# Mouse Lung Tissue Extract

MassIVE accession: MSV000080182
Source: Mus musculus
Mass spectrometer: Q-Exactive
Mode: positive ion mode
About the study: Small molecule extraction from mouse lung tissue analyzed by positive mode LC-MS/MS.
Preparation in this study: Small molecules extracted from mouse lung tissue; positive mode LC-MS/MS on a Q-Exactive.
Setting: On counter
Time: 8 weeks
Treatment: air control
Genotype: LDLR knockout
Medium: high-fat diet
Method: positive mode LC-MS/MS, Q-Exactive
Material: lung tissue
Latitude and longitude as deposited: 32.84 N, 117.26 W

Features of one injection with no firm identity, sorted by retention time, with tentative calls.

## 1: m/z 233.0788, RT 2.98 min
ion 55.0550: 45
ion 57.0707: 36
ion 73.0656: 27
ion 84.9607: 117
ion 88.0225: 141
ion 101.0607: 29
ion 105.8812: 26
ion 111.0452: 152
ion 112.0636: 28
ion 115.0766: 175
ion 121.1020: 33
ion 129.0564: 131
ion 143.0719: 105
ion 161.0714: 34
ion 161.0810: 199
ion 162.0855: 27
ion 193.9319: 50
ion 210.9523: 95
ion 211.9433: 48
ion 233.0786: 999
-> The ion is C11H14NaO4+. This ion alone may not settle the call.

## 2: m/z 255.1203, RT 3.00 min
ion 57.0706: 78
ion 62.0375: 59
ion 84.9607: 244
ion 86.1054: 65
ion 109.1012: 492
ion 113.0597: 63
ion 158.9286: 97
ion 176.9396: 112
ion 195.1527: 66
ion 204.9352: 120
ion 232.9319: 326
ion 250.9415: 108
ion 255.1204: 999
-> Ion formula probably C11H20NaO5+. This ion alone may not settle the call.

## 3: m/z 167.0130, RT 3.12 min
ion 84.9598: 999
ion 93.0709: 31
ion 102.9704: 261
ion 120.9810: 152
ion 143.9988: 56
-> Likely inorganic or metal-containing ion. Confidence 0.80.

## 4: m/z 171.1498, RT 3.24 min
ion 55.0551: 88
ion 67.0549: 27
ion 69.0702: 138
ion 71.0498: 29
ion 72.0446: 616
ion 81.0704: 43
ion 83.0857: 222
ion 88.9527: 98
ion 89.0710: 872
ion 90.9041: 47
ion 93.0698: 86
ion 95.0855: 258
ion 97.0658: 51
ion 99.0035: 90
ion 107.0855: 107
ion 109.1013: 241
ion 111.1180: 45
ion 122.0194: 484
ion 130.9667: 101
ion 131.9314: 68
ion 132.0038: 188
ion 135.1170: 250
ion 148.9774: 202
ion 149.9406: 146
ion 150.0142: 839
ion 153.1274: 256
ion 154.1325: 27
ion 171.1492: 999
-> [M+H]+ of C9H18N2O; best candidate, uncertain: 3-Cyclohexyl-1,1-dimethylurea, CN(C)C(=O)NC1CCCCC1.

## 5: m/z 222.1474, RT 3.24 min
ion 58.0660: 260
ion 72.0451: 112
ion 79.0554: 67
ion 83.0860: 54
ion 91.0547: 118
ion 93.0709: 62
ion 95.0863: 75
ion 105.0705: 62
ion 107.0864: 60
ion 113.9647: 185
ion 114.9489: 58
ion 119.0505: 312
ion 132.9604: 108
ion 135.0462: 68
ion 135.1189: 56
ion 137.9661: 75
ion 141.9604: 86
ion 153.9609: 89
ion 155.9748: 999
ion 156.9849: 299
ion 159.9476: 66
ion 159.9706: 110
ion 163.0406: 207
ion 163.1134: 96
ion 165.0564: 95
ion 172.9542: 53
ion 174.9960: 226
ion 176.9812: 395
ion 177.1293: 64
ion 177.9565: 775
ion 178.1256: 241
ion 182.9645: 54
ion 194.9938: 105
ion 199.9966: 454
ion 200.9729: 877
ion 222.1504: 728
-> Small ions: 95.0863 C7H11+, 91.0547 C7H7+, 83.0860 C6H11+, 72.0451 C3H6NO+, 58.0660 C3H8N+. No confident formula. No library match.

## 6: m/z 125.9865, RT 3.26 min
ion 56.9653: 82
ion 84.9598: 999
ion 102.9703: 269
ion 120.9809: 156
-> Reads as calcium adduct ion (CaC3H4NO2+). Confidence 0.65.

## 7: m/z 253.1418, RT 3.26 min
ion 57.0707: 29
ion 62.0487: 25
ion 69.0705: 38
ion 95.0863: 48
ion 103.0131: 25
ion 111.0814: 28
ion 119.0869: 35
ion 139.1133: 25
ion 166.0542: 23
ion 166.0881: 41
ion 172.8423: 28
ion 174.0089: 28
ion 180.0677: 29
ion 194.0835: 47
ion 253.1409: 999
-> Ion formula probably C12H22NaO4+. This spectrum alone may not be enough to confirm it.

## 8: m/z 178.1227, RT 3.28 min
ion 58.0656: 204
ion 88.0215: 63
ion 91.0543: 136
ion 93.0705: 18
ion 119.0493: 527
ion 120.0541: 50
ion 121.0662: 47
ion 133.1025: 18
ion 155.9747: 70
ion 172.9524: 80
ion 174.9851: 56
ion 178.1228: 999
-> Ion C11H16NO+, likely [M+H]+ of C11H15NO; structure open. A better scan would help confirm this. Confidence 0.75.
Assigned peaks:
- 58.0656 = C3H8N+ loss of C8H8O
- 91.0543 = C7H7+ loss of C4H9NO
- 119.0493 = C8H7O+ loss of C3H9N
- 178.1228 = precursor

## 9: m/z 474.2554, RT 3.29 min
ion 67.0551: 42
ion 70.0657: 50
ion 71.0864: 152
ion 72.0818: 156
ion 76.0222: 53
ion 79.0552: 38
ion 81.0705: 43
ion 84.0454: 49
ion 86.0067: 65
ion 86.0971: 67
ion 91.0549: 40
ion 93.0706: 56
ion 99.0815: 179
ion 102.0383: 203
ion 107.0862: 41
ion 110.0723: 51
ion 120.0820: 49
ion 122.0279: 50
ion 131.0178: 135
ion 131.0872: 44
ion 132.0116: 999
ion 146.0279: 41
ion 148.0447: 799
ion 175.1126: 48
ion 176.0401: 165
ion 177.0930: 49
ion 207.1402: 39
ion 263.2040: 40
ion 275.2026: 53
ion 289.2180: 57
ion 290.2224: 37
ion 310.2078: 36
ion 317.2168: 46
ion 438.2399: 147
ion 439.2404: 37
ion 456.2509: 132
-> Ion formula probably C23H40NO7S+. A better scan would help confirm this. Confidence 0.76.
Assigned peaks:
- 67.0551 = C5H7+
- 70.0657 = C4H8N+
- 71.0864 = C5H11+
- 72.0818 = C4H10N+
- 76.0222 = C2H6NS+
- 81.0705 = C6H9+
- 84.0454 = C4H6NO+
- 86.0067 = C3H4NS+
- 86.0971 = C5H12N+
- 91.0549 = C7H7+
- 93.0706 = C7H9+
- 99.0815 = C6H11O+
- 102.0383 = C4H8NS+
- 107.0862 = C8H11+
- 120.0820 = C8H10N+
- 122.0279 = C3H8NO2S+
- 132.0116 = C4H6NO2S+
- 146.0279 = C5H8NO2S+
- 175.1126 = C12H15O+

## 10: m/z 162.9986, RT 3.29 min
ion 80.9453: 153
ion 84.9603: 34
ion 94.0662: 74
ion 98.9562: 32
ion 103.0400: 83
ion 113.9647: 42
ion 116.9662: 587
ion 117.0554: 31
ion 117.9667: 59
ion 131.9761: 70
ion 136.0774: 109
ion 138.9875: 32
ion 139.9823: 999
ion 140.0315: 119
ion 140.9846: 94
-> Likely inorganic or metal-containing ion. Confidence 0.80.

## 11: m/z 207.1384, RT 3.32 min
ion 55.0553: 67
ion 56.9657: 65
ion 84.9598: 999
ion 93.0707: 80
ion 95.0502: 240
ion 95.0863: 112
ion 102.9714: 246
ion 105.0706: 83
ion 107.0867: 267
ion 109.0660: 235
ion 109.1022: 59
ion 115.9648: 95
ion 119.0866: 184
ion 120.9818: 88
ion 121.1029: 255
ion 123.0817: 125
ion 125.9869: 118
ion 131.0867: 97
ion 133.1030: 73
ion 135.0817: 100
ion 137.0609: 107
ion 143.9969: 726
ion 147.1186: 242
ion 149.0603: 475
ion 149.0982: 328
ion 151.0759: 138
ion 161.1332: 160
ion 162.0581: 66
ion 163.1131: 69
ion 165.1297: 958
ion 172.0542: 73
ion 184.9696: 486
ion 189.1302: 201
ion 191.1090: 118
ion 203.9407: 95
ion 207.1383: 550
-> Ion C13H19O2+, likely [M+H]+ of C13H18O2; structure open. Much of the strong signal is not assigned to this ion.

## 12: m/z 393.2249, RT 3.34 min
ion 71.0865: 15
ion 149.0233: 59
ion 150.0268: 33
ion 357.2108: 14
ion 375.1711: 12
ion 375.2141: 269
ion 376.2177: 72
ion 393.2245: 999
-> [M+Na]+ of C20H34O6; best candidate, uncertain: 6-keto-PGF1a, CCCCCC(O)C=CC1C(O)CC(O)C1CC(=O)CCCCC(=O)O. Class: Fatty Acyls. Confidence 0.63.
Assigned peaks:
- 71.0865 = C5H11+
- 149.0233 = C8H5O3+
- 375.2141 = C20H32NaO5+ loss of H2O
- 393.2245 = precursor
Structure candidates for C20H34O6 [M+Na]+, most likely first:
- 6-keto-PGF1a, CCCCCC(O)C=CC1C(O)CC(O)C1CC(=O)CCCCC(=O)O, p=0.63
- TXB2, CCCCCC(O)C=CC1OC(O)CC(O)C1CC=CCCCC(=O)O, p=0.12
- 19R-Hydroxy-PGE1, CC(O)CCCC(O)C=CC1C(O)CC(=O)C1CCCCCCC(=O)O, p=0.06
- none of these, p=0.19

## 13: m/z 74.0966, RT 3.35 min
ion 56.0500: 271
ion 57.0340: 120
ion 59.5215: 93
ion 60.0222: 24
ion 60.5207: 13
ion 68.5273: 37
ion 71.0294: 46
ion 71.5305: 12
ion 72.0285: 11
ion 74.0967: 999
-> Ion formula probably C4H12N+. A better scan would help confirm this.

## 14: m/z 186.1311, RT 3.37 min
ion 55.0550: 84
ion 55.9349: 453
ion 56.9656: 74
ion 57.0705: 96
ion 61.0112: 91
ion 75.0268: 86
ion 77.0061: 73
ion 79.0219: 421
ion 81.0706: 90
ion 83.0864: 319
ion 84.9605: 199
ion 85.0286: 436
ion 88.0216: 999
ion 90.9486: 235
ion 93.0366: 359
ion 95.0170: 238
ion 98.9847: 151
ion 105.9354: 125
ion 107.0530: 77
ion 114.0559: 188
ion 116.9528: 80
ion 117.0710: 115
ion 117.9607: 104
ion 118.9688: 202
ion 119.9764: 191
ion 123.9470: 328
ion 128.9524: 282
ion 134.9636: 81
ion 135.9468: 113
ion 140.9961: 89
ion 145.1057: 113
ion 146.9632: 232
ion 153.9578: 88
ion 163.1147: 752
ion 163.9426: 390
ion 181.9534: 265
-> Ion formula probably C10H20NS+. May be an in-source fragment. Much of the strong signal is not assigned to this ion.

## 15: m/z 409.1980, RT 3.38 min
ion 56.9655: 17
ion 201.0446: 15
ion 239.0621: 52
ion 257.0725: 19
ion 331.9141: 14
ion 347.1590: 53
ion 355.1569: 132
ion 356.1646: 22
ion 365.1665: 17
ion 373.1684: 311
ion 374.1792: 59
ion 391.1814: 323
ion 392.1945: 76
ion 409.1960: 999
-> The ion is C23H30NaO5+. A better scan would help confirm this.

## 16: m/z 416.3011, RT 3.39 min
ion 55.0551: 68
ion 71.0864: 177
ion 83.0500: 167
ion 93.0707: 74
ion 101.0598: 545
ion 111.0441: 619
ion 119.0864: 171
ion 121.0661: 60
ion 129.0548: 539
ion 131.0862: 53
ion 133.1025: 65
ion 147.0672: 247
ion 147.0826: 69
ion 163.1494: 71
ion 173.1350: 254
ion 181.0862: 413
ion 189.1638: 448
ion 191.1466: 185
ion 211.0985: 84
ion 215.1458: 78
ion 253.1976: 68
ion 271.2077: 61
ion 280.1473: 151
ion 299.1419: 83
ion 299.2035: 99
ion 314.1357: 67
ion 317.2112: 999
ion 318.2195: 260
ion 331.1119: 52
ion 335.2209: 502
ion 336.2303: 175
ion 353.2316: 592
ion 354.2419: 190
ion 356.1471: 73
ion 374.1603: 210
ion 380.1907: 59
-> Ion formula probably C22H42NO6+. Confidence 0.82.
Assigned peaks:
- 55.0551 = C4H7+
- 71.0864 = C5H11+
- 83.0500 = C5H7O+
- 93.0707 = C7H9+
- 101.0598 = C5H9O2+
- 111.0441 = C6H7O2+
- 119.0864 = C9H11+
- 129.0548 = C6H9O3+
- 131.0862 = C10H11+
- 181.0862 = C10H13O3+
- 189.1638 = C14H21+
- 271.2077 = C19H27O+ loss of C3H15NO5
- 317.2112 = C20H29O3+ loss of C2H13NO3
- 318.2195 = C20H30O3+•
- 335.2209 = C20H31O4+ loss of C2H11NO2
- 336.2303 = C20H32O4+•
- 353.2316 = C20H33O5+ loss of C2H9NO
- 354.2419 = C20H34O5+•
